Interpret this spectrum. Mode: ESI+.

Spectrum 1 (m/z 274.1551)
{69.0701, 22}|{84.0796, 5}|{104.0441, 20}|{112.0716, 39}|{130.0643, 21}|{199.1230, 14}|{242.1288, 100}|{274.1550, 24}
Precursor loses CH4O to 242.1288, C2H5NO2 to 199.1230. Small ions: 130.0643 C9H8N+, 69.0701 C5H9+. No formula scored well. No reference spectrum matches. Elutes at 498 s.

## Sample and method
Source: Caenorhabditis elegans
Acquired on: Q Exactive HF
Genotype: cest-33 mutant
Method: positive ion mode
Material: spent medium (exo-metabolome)
Dataset: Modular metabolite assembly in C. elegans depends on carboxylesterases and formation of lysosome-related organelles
